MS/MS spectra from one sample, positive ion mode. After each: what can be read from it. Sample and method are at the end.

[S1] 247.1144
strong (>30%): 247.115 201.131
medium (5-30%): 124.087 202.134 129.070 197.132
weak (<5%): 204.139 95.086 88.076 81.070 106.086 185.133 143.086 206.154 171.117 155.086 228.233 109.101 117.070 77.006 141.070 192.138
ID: By mass alone: 171.117 C13H15+, 155.086 C12H11+, 143.086 C11H11+, 129.070 C10H9+, 117.070 C9H9+, 109.101 C8H13+, 95.086 C7H11+, 81.070 C6H9+. RT 3.0 min.

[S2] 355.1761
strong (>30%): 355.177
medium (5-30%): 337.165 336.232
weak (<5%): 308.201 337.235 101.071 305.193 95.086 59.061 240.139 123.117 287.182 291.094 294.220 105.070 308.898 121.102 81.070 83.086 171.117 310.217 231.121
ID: Neutral losses: H2O to 337.165. By mass alone: 171.117 C13H15+, 123.117 C9H15+, 121.102 C9H13+, 105.070 C8H9+, 101.071 C4H9N2O+, 95.086 C7H11+, 83.086 C6H11+, 81.070 C6H9+, 59.061 C2H7N2+. RT 3.1 min.

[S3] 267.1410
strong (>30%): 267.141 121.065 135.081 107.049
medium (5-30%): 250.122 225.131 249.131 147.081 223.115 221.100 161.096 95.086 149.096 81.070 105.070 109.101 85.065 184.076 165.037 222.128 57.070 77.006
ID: Tentative composition C15H23O2S+. Confidence 0.57. RT 3.1 min.
Annotated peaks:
  m/z 57.070 C4H9+
  m/z 77.006 C2H5OS+
  m/z 81.070 C6H9+
  m/z 85.065 C5H9O+
  m/z 95.086 C7H11+
  m/z 105.070 C8H9+
  m/z 107.049 C7H7O+
  m/z 109.101 C8H13+
  m/z 121.065 C8H9O+
  m/z 135.081 C9H11O+
  m/z 147.081 C10H11O+
  m/z 149.096 C10H13O+
  m/z 161.096 C11H13O+
  m/z 165.037 C9H9OS+
  m/z 221.100 C13H17OS+ (loss of C2H6O)
  m/z 223.115 C13H19OS+ (loss of C2H4O)
  m/z 225.131 C13H21OS+ (loss of C2H2O)
  m/z 249.131 C15H21OS+ (loss of H2O)
  m/z 267.141 precursor

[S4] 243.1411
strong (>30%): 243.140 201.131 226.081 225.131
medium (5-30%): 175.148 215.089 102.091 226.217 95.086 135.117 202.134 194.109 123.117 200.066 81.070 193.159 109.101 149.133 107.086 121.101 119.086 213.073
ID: Tentative composition C13H23O2S+. Confidence 0.59. RT 3.1 min.
Chance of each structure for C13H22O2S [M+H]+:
  [(2E)-3,7-dimethylocta-2,6-dienyl] ethylsulfanylformate, CCSC(=O)OCC=C(C)CCC=C(C)C (0.11)
  6,10-dimethyl-3-sulfanylundeca-5,9-dienoic acid, CC(C)=CCCC(C)=CCC(S)CC(=O)O (0.08)
  methyl 2-[(2E)-3,7-dimethylocta-2,6-dienyl]sulfanylacetate, COC(=O)CSCC=C(C)CCC=C(C)C (0.07)
  other (0.74)
Annotated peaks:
  m/z 81.070 C6H9+
  m/z 95.086 C7H11+
  m/z 107.086 C8H11+
  m/z 109.101 C8H13+
  m/z 119.086 C9H11+
  m/z 121.101 C9H13+
  m/z 123.117 C9H15+
  m/z 135.117 C10H15+
  m/z 149.133 C11H17+ (loss of C2H6O2S)
  m/z 175.148 C13H19+ (loss of H4O2S)
  m/z 193.159 C13H21O+ (loss of H2OS)
  m/z 201.131 C11H21OS+ (loss of C2H2O)
  m/z 225.131 C13H21OS+ (loss of H2O)
  m/z 243.140 precursor

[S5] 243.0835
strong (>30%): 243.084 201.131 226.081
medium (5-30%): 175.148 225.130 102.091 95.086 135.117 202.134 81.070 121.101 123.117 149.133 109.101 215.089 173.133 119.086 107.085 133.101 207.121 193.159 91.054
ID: Neutral losses: CO to 215.089. By mass alone: 119.086 C9H11+, 91.054 C7H7+, 81.070 C6H9+. RT 3.1 min.

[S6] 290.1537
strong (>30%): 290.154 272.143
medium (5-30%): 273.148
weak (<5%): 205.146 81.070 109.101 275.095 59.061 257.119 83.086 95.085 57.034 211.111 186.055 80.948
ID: Tentative formulas, best first: C20H20NO+ (63% of fragment height); C12H24N3O3S+ (71% of fragment height). If right, neutral C20H19NO, [M+H]+. Neutral losses: H2O to 272.143. RT 3.1 min.

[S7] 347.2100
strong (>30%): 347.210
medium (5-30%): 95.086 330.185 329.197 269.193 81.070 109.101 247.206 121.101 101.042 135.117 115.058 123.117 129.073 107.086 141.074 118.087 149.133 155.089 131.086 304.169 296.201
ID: Neutral losses: NH3 to 330.185. By mass alone: 149.133 C11H17+, 135.117 C10H15+, 131.086 C10H11+, 123.117 C9H15+, 121.101 C9H13+, 118.087 C5H12NO2+, 109.101 C8H13+, 107.086 C8H11+, 95.086 C7H11+, 81.070 C6H9+. RT 3.1 min.

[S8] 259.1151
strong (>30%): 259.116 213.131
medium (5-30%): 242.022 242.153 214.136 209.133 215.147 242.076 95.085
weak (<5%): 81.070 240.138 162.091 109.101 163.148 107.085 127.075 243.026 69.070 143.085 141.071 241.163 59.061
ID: Ion formula C10H20NaO6+; adduct and structure open. Another ion of the same compound would help confirm this. RT 3.1 min.

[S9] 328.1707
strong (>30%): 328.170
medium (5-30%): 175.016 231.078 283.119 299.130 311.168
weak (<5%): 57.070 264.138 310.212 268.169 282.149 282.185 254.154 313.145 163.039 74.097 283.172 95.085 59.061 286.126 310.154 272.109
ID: By mass alone: 95.085 C7H11+, 74.097 C4H12N+, 59.061 C2H7N2+, 57.070 C4H9+. RT 3.1 min.

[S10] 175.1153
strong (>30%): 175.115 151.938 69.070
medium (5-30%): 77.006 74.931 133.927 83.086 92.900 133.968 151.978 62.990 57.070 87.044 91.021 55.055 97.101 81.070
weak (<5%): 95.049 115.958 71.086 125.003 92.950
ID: Tentative composition C9H19OS+. RT 3.1 min.

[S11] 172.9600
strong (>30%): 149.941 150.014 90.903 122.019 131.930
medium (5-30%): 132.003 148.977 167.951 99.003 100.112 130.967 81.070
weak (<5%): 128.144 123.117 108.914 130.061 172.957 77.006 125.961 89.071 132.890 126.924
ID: Reads as inorganic or metal-containing ion. Confidence 0.80. RT 3.1 min.

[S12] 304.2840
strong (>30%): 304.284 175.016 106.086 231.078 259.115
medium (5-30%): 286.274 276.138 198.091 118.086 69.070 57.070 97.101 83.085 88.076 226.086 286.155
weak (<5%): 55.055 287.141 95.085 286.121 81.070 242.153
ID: Tentative composition C17H38NO3+. A better scan would help confirm this. RT 3.2 min.

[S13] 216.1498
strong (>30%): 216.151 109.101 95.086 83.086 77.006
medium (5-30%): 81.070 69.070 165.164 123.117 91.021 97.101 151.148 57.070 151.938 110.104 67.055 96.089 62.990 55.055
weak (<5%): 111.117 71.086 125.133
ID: C12H23OS+; most likely C12H22OS as [M+H]+. No structure assigned. What was isolated is the M+1 isotope of that ion. Confidence 0.86. RT 3.2 min.

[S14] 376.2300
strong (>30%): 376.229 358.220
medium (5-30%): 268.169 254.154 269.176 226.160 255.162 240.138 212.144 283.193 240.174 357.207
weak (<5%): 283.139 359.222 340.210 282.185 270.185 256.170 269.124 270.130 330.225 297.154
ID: Tentative formulas, best first: C22H34NO2S+ (74% of fragment height). Neutral losses: H2O to 358.220. RT 3.2 min.

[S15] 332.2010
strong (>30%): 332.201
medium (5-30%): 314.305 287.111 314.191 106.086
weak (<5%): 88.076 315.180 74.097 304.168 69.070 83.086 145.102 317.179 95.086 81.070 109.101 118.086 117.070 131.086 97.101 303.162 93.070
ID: C23H26NO+; most likely C23H25NO as [M+H]+. No structure assigned. A better scan would help confirm this. Confidence 0.72. RT 3.2 min.
Annotated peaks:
  m/z 69.070 C5H9+
  m/z 74.097 C4H12N+
  m/z 81.070 C6H9+
  m/z 83.086 C6H11+
  m/z 88.076 C4H10NO+
  m/z 93.070 C7H9+
  m/z 95.086 C7H11+
  m/z 97.101 C7H13+
  m/z 109.101 C8H13+
  m/z 117.070 C9H9+
  m/z 131.086 C10H11+
  m/z 145.102 C11H13+
  m/z 303.162 C21H21NO+•
  m/z 314.191 C23H24N+ (loss of H2O)
  m/z 332.201 precursor

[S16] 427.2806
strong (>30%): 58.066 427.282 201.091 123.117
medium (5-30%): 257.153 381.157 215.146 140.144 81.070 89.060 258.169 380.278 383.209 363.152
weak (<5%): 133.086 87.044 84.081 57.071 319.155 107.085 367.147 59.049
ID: Tentative formulas, best first: C22H39N2O6+ (65% of fragment height). By mass alone: 140.144 C9H18N+, 123.117 C9H15+, 89.060 C4H9O2+, 81.070 C6H9+, 58.066 C3H8N+. RT 3.2 min.

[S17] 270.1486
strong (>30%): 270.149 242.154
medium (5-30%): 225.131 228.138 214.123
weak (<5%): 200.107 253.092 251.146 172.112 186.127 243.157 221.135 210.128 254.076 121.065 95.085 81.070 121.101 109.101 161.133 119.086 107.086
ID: Tentative composition C17H20NO2+. Confidence 0.80. RT 3.2 min.
Annotated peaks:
  m/z 81.070 C6H9+
  m/z 95.085 C7H11+
  m/z 121.065 C8H9O+
  m/z 172.112 C12H14N+ (loss of C5H6O2)
  m/z 186.127 C13H16N+ (loss of C4H4O2)
  m/z 200.107 C13H14NO+ (loss of C4H6O)
  m/z 210.128 C15H16N+ (loss of C2H4O2)
  m/z 214.123 C14H16NO+ (loss of C3H4O)
  m/z 228.138 C15H18NO+ (loss of C2H2O)
  m/z 242.154 C16H20NO+ (loss of CO)
  m/z 270.149 precursor

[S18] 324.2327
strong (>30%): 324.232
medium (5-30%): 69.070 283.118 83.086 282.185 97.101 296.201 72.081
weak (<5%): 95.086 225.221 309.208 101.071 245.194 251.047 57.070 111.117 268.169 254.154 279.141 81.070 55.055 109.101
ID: Ion formula C22H30NO+; adduct and structure open. A better scan would help confirm this. Confidence 0.93. RT 3.2 min.
Annotated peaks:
  m/z 55.055 C4H7+
  m/z 57.070 C4H9+
  m/z 69.070 C5H9+
  m/z 72.081 C4H10N+
  m/z 81.070 C6H9+
  m/z 83.086 C6H11+
  m/z 95.086 C7H11+
  m/z 97.101 C7H13+
  m/z 109.101 C8H13+
  m/z 111.117 C8H15+
  m/z 254.154 C17H20NO+ (loss of C5H10)
  m/z 268.169 C18H22NO+ (loss of C4H8)
  m/z 282.185 C19H24NO+ (loss of C3H6)
  m/z 296.201 C20H26NO+ (loss of C2H4)
  m/z 309.208 C21H27NO+•
  m/z 324.232 precursor

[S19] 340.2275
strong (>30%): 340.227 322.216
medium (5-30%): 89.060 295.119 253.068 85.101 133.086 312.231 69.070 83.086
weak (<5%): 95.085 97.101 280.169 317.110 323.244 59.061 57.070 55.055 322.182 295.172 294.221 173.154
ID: Tentative composition C22H30NO2+. Confidence 0.85. RT 3.2 min.
Annotated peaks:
  m/z 55.055 C4H7+
  m/z 57.070 C4H9+
  m/z 69.070 C5H9+
  m/z 83.086 C6H11+
  m/z 85.101 C6H13+
  m/z 95.085 C7H11+
  m/z 97.101 C7H13+
  m/z 173.154 C10H21O2+
  m/z 280.169 C19H22NO+ (loss of C3H8O)
  m/z 322.216 C22H28NO+ (loss of H2O)
  m/z 340.227 precursor

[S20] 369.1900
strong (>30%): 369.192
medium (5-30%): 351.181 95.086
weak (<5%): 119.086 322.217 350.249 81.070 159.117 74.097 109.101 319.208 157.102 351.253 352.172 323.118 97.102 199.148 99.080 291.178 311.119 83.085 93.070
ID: C19H29O7+; most likely C19H28O7 as [M+H]+. No structure assigned. A better scan would help confirm this. Confidence 0.79. RT 3.2 min.
Annotated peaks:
  m/z 81.070 C6H9+
  m/z 83.085 C6H11+
  m/z 93.070 C7H9+
  m/z 95.086 C7H11+
  m/z 97.102 C7H13+
  m/z 99.080 C6H11O+
  m/z 109.101 C8H13+
  m/z 119.086 C9H11+
  m/z 157.102 C12H13+
  m/z 159.117 C12H15+
  m/z 199.148 C15H19+
  m/z 351.181 C19H27O6+ (loss of H2O)
  m/z 369.192 precursor

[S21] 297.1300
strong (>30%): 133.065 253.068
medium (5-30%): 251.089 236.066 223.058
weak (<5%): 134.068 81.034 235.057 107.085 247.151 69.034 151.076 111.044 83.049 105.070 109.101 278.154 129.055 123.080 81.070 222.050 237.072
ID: Tentative formulas, best first: C19H21OS+ (80% of fragment height). RT 3.2 min.

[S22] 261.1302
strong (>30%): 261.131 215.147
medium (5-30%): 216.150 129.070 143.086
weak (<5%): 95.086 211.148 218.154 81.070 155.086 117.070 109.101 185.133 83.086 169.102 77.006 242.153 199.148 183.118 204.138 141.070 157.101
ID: Tentative composition C10H22NaO6+. Another ion of the same compound would help confirm this. RT 3.3 min.

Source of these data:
Source given for the study: environmental samples
MS platform: Q Exactive
Preparation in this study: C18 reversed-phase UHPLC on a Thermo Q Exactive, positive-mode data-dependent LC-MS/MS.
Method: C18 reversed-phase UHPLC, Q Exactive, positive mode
Study: EMP 500 Metabolomics
